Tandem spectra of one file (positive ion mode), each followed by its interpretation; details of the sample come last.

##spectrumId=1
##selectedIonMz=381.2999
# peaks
m/z 182.1542 intensité 100, m/z 199.1805 intensité 45, m/z 95.0854 intensité 36 [C7H11+], m/z 123.1169 intensité 29 [C9H15+], m/z 109.1011 intensité 27 [C8H13+], m/z 121.1011 intensité 24, m/z 81.0703 intensité 23 [C6H9+], m/z 89.0598 intensité 20, m/z 345.2805 intensité 20, m/z 107.0855 intensité 19 [C8H11+],
m/z 93.0698 intensité 18 [C7H9+], m/z 363.2890 intensité 17 [C23H39O3+ (H2O lost)], m/z 133.1013 intensité 17 [C10H13+], m/z 135.1169 intensité 16 [C10H15+]
Assignment: Best ion formula, uncertain: C23H41O4+. Estimated probability 0.67. RT 10.7 min.

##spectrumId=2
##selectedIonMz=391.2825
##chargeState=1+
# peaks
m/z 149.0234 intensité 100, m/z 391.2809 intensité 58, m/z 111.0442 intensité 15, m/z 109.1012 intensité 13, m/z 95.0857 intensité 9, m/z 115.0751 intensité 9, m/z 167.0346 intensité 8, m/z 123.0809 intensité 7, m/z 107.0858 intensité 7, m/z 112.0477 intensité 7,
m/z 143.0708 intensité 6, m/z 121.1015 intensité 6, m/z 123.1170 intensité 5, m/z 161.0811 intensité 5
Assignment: Ion formula C22H40NaO4+; adduct and structure open. This ion alone may not settle the call. RT 10.8 min.

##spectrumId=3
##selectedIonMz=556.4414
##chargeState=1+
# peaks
m/z 89.0598 intensité 100 [C4H9O2+], m/z 133.0859 intensité 74 [C6H13O3+], m/z 371.2278 intensité 40 [C16H35O9+ (C12H27N lost)], m/z 177.1121 intensité 25 [C8H17O4+], m/z 109.1013 intensité 7 [C8H13+], m/z 107.0854 intensité 5 [C8H11+], m/z 221.1376 intensité 5 [C10H21O5+], m/z 97.0650 intensité 4 [C6H9O+], m/z 95.0854 intensité 4 [C7H11+], m/z 283.1750 intensité 4 [C12H27O7+],
m/z 123.0804 intensité 4, m/z 145.1012 intensité 4, m/z 81.0699 intensité 4, m/z 87.0440 intensité 4
Assignment: [M+NH4]+ of C28H58O9; probably Octaethylene glycol monododecyl ether, CCCCCCCCCCCCOCCOCCOCCOCCOCCOCCOCCOCCO or a near isomer. Likely class: Organooxygen compounds. Estimated probability 0.73. RT 10.8 min.
Chance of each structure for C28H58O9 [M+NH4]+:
- 0.73 Octaethylene glycol monododecyl ether, CCCCCCCCCCCCOCCOCCOCCOCCOCCOCCOCCOCCO
- 0.27 something else

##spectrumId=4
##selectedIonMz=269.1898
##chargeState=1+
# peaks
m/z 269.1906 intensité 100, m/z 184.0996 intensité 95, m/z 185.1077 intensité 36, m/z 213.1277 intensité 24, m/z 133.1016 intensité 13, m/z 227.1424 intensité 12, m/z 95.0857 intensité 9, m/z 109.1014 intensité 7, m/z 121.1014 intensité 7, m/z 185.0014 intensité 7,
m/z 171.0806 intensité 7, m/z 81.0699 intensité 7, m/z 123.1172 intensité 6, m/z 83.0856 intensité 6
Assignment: Best ion formula, uncertain: C19H25O+. RT 10.8 min.

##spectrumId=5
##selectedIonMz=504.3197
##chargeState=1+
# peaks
m/z 407.3367 intensité 100 [C22H47O6+ (H3NO3S lost)], m/z 89.0598 intensité 81 [C4H9O2+], m/z 133.0859 intensité 50 [C6H13O3+], m/z 239.1488 intensité 23 [C10H23O6+], m/z 85.1013 intensité 13 [C6H13+], m/z 177.1123 intensité 9 [C8H17O4+], m/z 257.2478 intensité 8 [C16H33O2+], m/z 97.1013 intensité 4 [C7H13+], m/z 151.0970 intensité 4, m/z 301.2743 intensité 4,
m/z 95.0855 intensité 4, m/z 424.3636 intensité 3
Assignment: [M+NH4]+ of C22H46O9S; probably C12-alkyl-5-ethoxy-sulfate, CCCCCCCCCCCCOCCOCCOCCOCCOCCOS(=O)(=O)O or a near isomer. Likely class: Organic sulfuric acids and derivatives. Estimated probability 0.74. RT 10.8 min.
Chance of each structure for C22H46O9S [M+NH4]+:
- 0.74 C12-alkyl-5-ethoxy-sulfate, CCCCCCCCCCCCOCCOCCOCCOCCOCCOS(=O)(=O)O
- 0.26 something else

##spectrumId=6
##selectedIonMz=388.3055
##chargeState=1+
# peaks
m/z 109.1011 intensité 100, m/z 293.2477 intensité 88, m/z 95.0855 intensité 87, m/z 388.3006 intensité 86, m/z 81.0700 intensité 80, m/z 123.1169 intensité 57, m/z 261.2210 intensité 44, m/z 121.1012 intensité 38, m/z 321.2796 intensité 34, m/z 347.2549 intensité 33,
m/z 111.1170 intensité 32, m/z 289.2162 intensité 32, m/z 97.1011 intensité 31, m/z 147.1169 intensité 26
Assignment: Ranked ion formulas (unconfirmed): C21H42NO5+ 0.82. If C21H42NO5+: fragment formulas: 293.2477 C19H33O2+, 289.2162 C19H29O2+, 261.2210 C18H29O+, 147.1169 C11H15+, 123.1169 C9H15+, 111.1170 C8H15+, 109.1011 C8H13+, 97.1011 C7H13+, 95.0855 C7H11+, 81.0700 C6H9+. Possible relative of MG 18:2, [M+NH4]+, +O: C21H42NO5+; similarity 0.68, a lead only. RT 10.8 min.

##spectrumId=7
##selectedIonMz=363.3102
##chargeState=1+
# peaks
m/z 89.0598 intensité 100, m/z 195.1226 intensité 78 [C8H19O5+ (C12H24 lost)], m/z 133.0859 intensité 61, m/z 109.1012 intensité 25 [C8H13+], m/z 133.1012 intensité 18 [C10H13+], m/z 345.2788 intensité 18, m/z 95.0859 intensité 15 [C7H11+], m/z 151.0964 intensité 12 [C6H15O4+], m/z 123.1168 intensité 12 [C9H15+], m/z 177.1119 intensité 9,
m/z 81.0700 intensité 9 [C6H9+], m/z 107.0700 intensité 9 [C4H11O3+], m/z 123.0804 intensité 8, m/z 119.0860 intensité 8 [C9H11+]
Assignment: Tentatively 3,6,9,12-Tetraoxatetracosan-1-ol, CCCCCCCCCCCCOCCOCCOCCOCCO or a related isomer (C20H42O5, [M+H]+). Likely class: Organooxygen compounds. Estimated probability 0.56. RT 10.8 min.
Chance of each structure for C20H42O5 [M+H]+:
- 0.29 3,6,9,12-Tetraoxatetracosan-1-ol, CCCCCCCCCCCCOCCOCCOCCOCCO
- 0.03 2-[2-[2-[2-(3-methylundecoxy)ethoxy]ethoxy]ethoxy]ethanol, CCCCCCCCC(C)CCOCCOCCOCCOCCO
- 0.68 something else

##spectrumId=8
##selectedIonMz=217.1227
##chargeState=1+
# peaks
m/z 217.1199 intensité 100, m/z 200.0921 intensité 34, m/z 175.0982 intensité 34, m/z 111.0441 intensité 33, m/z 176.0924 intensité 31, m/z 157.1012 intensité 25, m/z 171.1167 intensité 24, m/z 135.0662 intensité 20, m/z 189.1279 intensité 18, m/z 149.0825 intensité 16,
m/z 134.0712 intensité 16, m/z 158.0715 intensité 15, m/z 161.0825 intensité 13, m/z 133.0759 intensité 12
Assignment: Losses from the precursor: CO to 189.1279, CH2O2 to 171.1167, C2H4O2 to 157.1012. Fragments with one fitting formula: 171.1167 C13H15+, 158.0715 C9H8N3+, 157.1012 C12H13+, 111.0441 C6H7O2+. RT 10.9 min.

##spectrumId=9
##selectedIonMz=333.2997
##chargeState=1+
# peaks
m/z 166.9858 intensité 100, m/z 89.0597 intensité 57, m/z 151.0966 intensité 40 [C6H15O4+ (C13H26 lost)], m/z 85.1013 intensité 32 [C6H13+], m/z 165.0546 intensité 25, m/z 133.0859 intensité 12, m/z 121.1013 intensité 11, m/z 91.0542 intensité 10 [C7H7+], m/z 95.0854 intensité 10 [C7H11+], m/z 301.2162 intensité 8,
m/z 273.2206 intensité 8, m/z 315.2318 intensité 8, m/z 107.0854 intensité 8 [C8H11+], m/z 81.0701 intensité 7 [C6H9+]
Assignment: Ion formula C19H41O4+; adduct and structure open. Likely class: Organooxygen compounds. Estimated probability 0.99. RT 10.9 min.

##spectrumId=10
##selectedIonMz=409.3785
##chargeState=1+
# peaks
m/z 210.1852 intensité 100 [C13H24NO+ (C12H25NO lost)], m/z 227.2119 intensité 23 [C13H27N2O+ (C12H22O lost)], m/z 167.0007 intensité 12, m/z 148.9906 intensité 8, m/z 409.3789 intensité 5 [C25H49N2O2+ precursor], m/z 95.0858 intensité 4 [C7H11+], m/z 81.0700 intensité 4
Assignment: Best ion formula, uncertain: C25H49N2O2+. Estimated probability 0.69. RT 11.0 min.

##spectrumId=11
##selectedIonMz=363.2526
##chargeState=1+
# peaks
m/z 289.2162 intensité 100 [C19H29O2+ (C3H6O2 lost)], m/z 345.2435 intensité 52, m/z 163.0758 intensité 14 [C10H11O2+], m/z 81.0700 intensité 13 [C6H9+], m/z 175.1115 intensité 12 [C12H15O+ (C10H20O3 lost)], m/z 95.0856 intensité 12 [C7H11+], m/z 109.1012 intensité 10 [C8H13+], m/z 363.2485 intensité 10, m/z 149.0960 intensité 10 [C10H13O+], m/z 133.1013 intensité 10 [C10H13+],
m/z 191.1063 intensité 8 [C12H15O2+ (C10H20O2 lost)], m/z 203.1433 intensité 8 [C14H19O+ (C8H16O3 lost)], m/z 119.0857 intensité 7 [C9H11+], m/z 135.1167 intensité 7 [C10H15+]
Assignment: C22H35O4+; most likely C22H34O4 as [M+H]+. No structure assigned. Estimated probability 0.77. RT 11.0 min.

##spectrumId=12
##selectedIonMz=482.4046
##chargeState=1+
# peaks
m/z 89.0597 intensité 100, m/z 283.1750 intensité 67 [C12H27O7+ (C13H29N lost)], m/z 133.0859 intensité 67, m/z 177.1121 intensité 18, m/z 195.1227 intensité 5 [C8H19O5+], m/z 239.1487 intensité 4 [C10H23O6+]
Assignment: C25H56NO7+; most likely C25H52O7 as [M+NH4]+. No structure assigned. Likely class: Organooxygen compounds. Estimated probability 0.89. RT 11.0 min.
Chance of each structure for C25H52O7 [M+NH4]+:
- 0.27 CCCCCCCCCCCCCOCCOCCOCCOCCOCCOCCO
- 0.08 CCCCCCCCCCCC(C)OCCOCCOCCOCCOCCOCCO (in silico)
- 0.65 something else

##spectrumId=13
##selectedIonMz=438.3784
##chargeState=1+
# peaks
m/z 89.0597 intensité 100, m/z 239.1488 intensité 84 [C10H23O6+ (C13H29N lost)], m/z 133.0859 intensité 71, m/z 177.1121 intensité 10, m/z 151.0965 intensité 6 [C6H15O4+], m/z 195.1227 intensité 6 [C8H19O5+]
Assignment: C23H52NO6+; most likely C23H48O6 as [M+NH4]+. No structure assigned. Likely class: Organooxygen compounds. Estimated probability 0.89. RT 11.0 min.
Chance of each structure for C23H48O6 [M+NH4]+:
- 0.20 2-[2-[2-[2-(2-tridecoxyethoxy)ethoxy]ethoxy]ethoxy]ethanol, CCCCCCCCCCCCCOCCOCCOCCOCCOCCO
- 0.11 CCCCCCCCCCCC(C)OCCOCCOCCOCCOCCO (in silico)
- 0.69 something else

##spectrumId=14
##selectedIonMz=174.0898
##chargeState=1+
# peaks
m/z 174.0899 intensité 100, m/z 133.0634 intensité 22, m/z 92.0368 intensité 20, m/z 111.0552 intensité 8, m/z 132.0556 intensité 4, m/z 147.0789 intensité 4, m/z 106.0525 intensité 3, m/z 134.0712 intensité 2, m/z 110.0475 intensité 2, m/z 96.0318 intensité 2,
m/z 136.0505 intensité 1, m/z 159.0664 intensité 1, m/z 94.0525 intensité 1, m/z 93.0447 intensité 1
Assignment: Losses from the precursor: HCN to 147.0789. Fragments with one fitting formula: 159.0664 C8H7N4+, 134.0712 C7H8N3+, 132.0556 C7H6N3+. RT 11.2 min.

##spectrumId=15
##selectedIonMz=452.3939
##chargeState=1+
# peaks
m/z 89.0597 intensité 100, m/z 239.1488 intensité 96 [C10H23O6+], m/z 133.0859 intensité 72, m/z 177.1121 intensité 11, m/z 151.0964 intensité 6 [C6H15O4+], m/z 195.1225 intensité 5 [C8H19O5+]
Assignment: [M+NH4]+ of C24H50O6; probably CCCCCCCCCCCCCCOCCOCCOCCOCCOCCO or a near isomer. Likely class: Organooxygen compounds. Estimated probability 0.75. RT 11.2 min.
Chance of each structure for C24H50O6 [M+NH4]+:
- 0.75 CCCCCCCCCCCCCCOCCOCCOCCOCCOCCO
- 0.25 something else

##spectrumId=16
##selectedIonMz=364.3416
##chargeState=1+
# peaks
m/z 151.0965 intensité 100 [C6H15O4+], m/z 89.0597 intensité 61, m/z 133.0858 intensité 12, m/z 107.0706 intensité 3
Assignment: Tentatively 2-[2-(2-tetradecoxyethoxy)ethoxy]ethanol, CCCCCCCCCCCCCCOCCOCCOCCO or a related isomer (C20H42O4, [M+NH4]+). Estimated probability 0.70. RT 11.3 min.
Chance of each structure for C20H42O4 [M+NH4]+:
- 0.70 2-[2-(2-tetradecoxyethoxy)ethoxy]ethanol, CCCCCCCCCCCCCCOCCOCCOCCO
- 0.30 something else

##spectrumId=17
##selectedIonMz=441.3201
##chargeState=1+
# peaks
m/z 159.0653 intensité 100 [C7H11O4+], m/z 381.2999 intensité 51 [C23H41O4+ (C2H4O2 lost)], m/z 95.0855 intensité 24 [C7H11+], m/z 81.0701 intensité 17 [C6H9+], m/z 109.1011 intensité 14 [C8H13+], m/z 97.1014 intensité 14 [C7H13+], m/z 83.0859 intensité 12 [C6H11+], m/z 265.2532 intensité 12 [C18H33O+ (C7H12O5 lost)], m/z 121.1015 intensité 11, m/z 135.1173 intensité 11 [C10H15+],
m/z 117.0549 intensité 8 [C5H9O3+], m/z 107.0857 intensité 5 [C8H11+], m/z 93.0703 intensité 5 [C7H9+], m/z 123.1173 intensité 5 [C9H15+]
Assignment: C25H45O6+; most likely C25H44O6 as [M+H]+. No structure assigned. Likely class: Glycerolipids. Estimated probability 0.95. RT 11.3 min.

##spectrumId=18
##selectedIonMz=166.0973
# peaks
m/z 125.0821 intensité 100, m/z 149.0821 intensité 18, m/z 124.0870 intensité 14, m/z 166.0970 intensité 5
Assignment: Best ion formula, uncertain: C8H12N3O+. A better scan would help confirm this. RT 11.3 min.

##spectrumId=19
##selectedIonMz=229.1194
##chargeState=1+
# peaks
m/z 147.0666 intensité 100 [C7H7N4+ (C4H6N2 lost)], m/z 188.1050 intensité 78 [C10H12N4+•], m/z 229.1188 intensité 53 [C11H13N6+ precursor], m/z 188.0918 intensité 43, m/z 106.0399 intensité 39 [C5H4N3+ (C6H9N3 lost)], m/z 187.0978 intensité 37 [C10H11N4+ (CH2N2 lost)], m/z 206.1029 intensité 13, m/z 147.0785 intensité 13 [C8H9N3+•], m/z 161.0822 intensité 12 [C8H9N4+ (C3H4N2 lost)], m/z 189.0997 intensité 7,
m/z 202.1091 intensité 7 [C10H12N5+ (HCN lost)], m/z 122.0712 intensité 7 [C6H8N3+ (C5H5N3 lost)], m/z 120.0558 intensité 6 [C6H6N3+ (C5H7N3 lost)], m/z 176.1510 intensité 6
Assignment: Best ion formula, uncertain: C11H13N6+. Estimated probability 0.57. RT 11.4 min.

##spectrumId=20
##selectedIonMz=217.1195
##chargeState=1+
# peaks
m/z 217.1200 intensité 100 [C10H13N6+ precursor], m/z 200.0914 intensité 81, m/z 176.0920 intensité 63, m/z 175.0980 intensité 61 [C9H11N4+ (CH2N2 lost)], m/z 134.0714 intensité 42 [C7H8N3+ (C3H5N3 lost)], m/z 161.0821 intensité 41 [C8H9N4+ (C2H4N2 lost)], m/z 135.0665 intensité 38 [C6H7N4+ (C4H6N2 lost)], m/z 149.0821 intensité 37 [C7H9N4+ (C3H4N2 lost)], m/z 177.1001 intensité 27 [C8H11N5+•], m/z 110.0713 intensité 25 [C5H8N3+ (C5H5N3 lost)],
m/z 160.0743 intensité 20 [C8H8N4+•], m/z 122.0711 intensité 20 [C6H8N3+ (C4H5N3 lost)], m/z 81.0450 intensité 18 [C4H5N2+ (C6H8N4 lost)], m/z 135.0786 intensité 16 [C7H9N3+•]
Assignment: Best ion formula, uncertain: C10H13N6+. Estimated probability 0.74. RT 11.4 min.

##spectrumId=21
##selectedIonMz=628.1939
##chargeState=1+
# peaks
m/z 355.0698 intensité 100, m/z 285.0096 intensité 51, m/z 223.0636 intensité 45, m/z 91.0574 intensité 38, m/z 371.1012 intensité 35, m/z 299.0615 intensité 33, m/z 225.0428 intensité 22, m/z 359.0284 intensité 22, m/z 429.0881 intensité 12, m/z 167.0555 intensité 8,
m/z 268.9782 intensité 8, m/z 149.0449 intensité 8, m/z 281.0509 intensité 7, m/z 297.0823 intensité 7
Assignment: Likely siloxane background ion. Estimated probability 0.95. RT 11.5 min.

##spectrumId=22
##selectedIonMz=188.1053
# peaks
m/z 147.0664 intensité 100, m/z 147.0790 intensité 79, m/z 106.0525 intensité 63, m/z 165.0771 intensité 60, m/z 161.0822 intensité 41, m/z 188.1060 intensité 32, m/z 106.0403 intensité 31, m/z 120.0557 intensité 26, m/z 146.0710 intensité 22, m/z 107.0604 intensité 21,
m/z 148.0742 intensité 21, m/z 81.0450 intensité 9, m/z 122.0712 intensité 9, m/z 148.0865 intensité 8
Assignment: Fragments with one fitting formula: 161.0822 C8H9N4+, 148.0865 C8H10N3+, 147.0664 C7H7N4+, 146.0710 C8H8N3+, 122.0712 C6H8N3+, 120.0557 C6H6N3+. RT 11.6 min.

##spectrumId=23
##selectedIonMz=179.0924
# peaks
m/z 137.0822 intensité 100 [C6H9N4+ (C2H2O lost)], m/z 179.0929 intensité 30 [C8H11N4O+ precursor], m/z 95.0604 intensité 21 [C5H7N2+ (C3H4N2O lost)], m/z 138.1024 intensité 8, m/z 155.9746 intensité 7, m/z 162.1028 intensité 6, m/z 110.0713 intensité 6 [C5H8N3+ (C3H3NO lost)], m/z 136.0870 intensité 5 [C7H10N3+ (HNCO lost)], m/z 161.0823 intensité 5 [C8H9N4+ (H2O lost)], m/z 138.0663 intensité 5 [C6H8N3O+ (C2H3N lost)],
m/z 81.0449 intensité 5 [C4H5N2+ (C4H6N2O lost)], m/z 97.0761 intensité 5 [C5H9N2+ (C3H2N2O lost)], m/z 97.0398 intensité 5 [C4H5N2O+ (C4H6N2 lost)], m/z 96.0555 intensité 5 [C4H6N3+ (C4H5NO lost)]
Assignment: C8H11N4O+; most likely C8H10N4O as [M+H]+. No structure assigned. Estimated probability 0.78. RT 11.7 min.
Chance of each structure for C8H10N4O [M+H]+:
- 0.11 CC(=O)Nc1c(C#N)c(C)nn1C (in silico)
- 0.89 something else

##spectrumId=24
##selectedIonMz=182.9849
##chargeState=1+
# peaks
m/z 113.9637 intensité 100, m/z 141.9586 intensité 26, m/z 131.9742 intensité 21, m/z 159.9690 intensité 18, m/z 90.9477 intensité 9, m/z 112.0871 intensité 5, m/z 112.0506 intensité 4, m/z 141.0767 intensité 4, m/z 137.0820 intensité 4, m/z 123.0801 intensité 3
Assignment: Likely inorganic or metal-containing ion. A better scan would help confirm this. Estimated probability 0.78. RT 11.7 min.

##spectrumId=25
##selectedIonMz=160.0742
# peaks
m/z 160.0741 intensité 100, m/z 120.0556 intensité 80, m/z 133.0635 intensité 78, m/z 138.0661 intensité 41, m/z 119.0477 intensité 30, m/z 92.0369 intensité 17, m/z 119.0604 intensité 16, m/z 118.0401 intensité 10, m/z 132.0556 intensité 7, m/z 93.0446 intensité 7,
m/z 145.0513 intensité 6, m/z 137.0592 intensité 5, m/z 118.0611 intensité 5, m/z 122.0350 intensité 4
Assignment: Losses from the precursor: HCN to 133.0635. Fragments with one fitting formula: 145.0513 C7H5N4+, 132.0556 C7H6N3+, 120.0556 C6H6N3+, 119.0604 C7H7N2+, 118.0401 C6H4N3+, 93.0446 C5H5N2+. RT 11.7 min.

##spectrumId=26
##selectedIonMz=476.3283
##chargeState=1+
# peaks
m/z 347.1769 intensité 100 [C20H28O3P+ (C8H19N lost)], m/z 291.1143 intensité 55 [C16H20O3P+ (C12H27N lost)], m/z 403.2394 intensité 47 [C24H36O3P+ (C4H11N lost)], m/z 235.0518 intensité 34 [C12H12O3P+], m/z 459.3018 intensité 22 [C28H44O3P+ (NH3 lost)]
Assignment: [M+NH4]+ of C28H43O3P; best candidate, uncertain: bis(2,4-ditert-butylphenyl) hydrogen phosphite, CC(C)(C)c1ccc(OP(O)Oc2ccc(C(C)(C)C)cc2C(C)(C)C)c(C(C)(C)C)c1. Estimated probability 0.57. RT 11.9 min.
Chance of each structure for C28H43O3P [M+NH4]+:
- 0.57 bis(2,4-ditert-butylphenyl) hydrogen phosphite, CC(C)(C)c1ccc(OP(O)Oc2ccc(C(C)(C)C)cc2C(C)(C)C)c(C(C)(C)C)c1
- 0.43 something else

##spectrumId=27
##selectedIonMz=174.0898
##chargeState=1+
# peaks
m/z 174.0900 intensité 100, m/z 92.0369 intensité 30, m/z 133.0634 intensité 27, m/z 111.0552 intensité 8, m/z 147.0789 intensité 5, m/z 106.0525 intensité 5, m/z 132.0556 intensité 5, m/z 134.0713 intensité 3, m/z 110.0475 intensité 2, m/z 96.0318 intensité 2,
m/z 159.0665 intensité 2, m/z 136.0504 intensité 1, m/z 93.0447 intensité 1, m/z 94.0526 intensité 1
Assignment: Losses from the precursor: HCN to 147.0789. Fragments with one fitting formula: 159.0665 C8H7N4+, 134.0713 C7H8N3+, 132.0556 C7H6N3+. RT 11.9 min.

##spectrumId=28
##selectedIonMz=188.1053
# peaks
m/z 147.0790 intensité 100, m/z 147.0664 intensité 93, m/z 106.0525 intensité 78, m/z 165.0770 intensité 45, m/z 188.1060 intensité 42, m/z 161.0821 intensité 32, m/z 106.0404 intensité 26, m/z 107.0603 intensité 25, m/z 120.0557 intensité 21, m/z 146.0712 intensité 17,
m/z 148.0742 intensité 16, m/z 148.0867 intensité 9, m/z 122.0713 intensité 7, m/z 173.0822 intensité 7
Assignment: Fragments with one fitting formula: 173.0822 C9H9N4+, 161.0821 C8H9N4+, 148.0867 C8H10N3+, 147.0664 C7H7N4+, 146.0712 C8H8N3+, 122.0713 C6H8N3+, 120.0557 C6H6N3+. RT 12.0 min.

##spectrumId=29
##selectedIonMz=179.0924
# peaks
m/z 137.0821 intensité 100 [C6H9N4+ (C2H2O lost)], m/z 179.0927 intensité 27 [C8H11N4O+ precursor], m/z 95.0604 intensité 23 [C5H7N2+ (C3H4N2O lost)], m/z 155.9746 intensité 10, m/z 138.1023 intensité 8, m/z 81.0448 intensité 7 [C4H5N2+ (C4H6N2O lost)], m/z 162.1026 intensité 6, m/z 136.0869 intensité 6 [C7H10N3+ (HNCO lost)], m/z 110.0713 intensité 6 [C5H8N3+ (C3H3NO lost)], m/z 97.0760 intensité 5 [C5H9N2+ (C3H2N2O lost)],
m/z 122.0714 intensité 5 [C6H8N3+ (C2H3NO lost)], m/z 161.0821 intensité 5 [C8H9N4+ (H2O lost)], m/z 96.0554 intensité 5 [C4H6N3+ (C4H5NO lost)], m/z 97.0396 intensité 5 [C4H5N2O+ (C4H6N2 lost)]
Assignment: C8H11N4O+; most likely C8H10N4O as [M+H]+. No structure assigned. Estimated probability 0.80. RT 12.1 min.
Chance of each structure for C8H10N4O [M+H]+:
- 0.10 N-[(Z)-1-pyrazin-2-ylethylideneamino]acetamide, CC(=O)NN=C(C)c1cnccn1
- 0.90 something else

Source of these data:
Source given for the study: environmental samples
Mass spectrometer: Q Exactive
Study design: An inter-laboratory comparison of LC-MS/MS analysis of a surface dissolved organic matter (DOM) sample from a pier seawater collection, extracted by solid phase extraction. The runs compare different sample amounts or elution preparations of the same DOM extract.
Preparation in this study: Seawater (200 L) filtered, acidified, solid phase extracted (PPL), eluted; analysed by LC-MS/MS in positive mode, data-dependent acquisition, Q Exactive.
Setting: pier surface seawater
Extract: solid phase extraction (PPL)
Material: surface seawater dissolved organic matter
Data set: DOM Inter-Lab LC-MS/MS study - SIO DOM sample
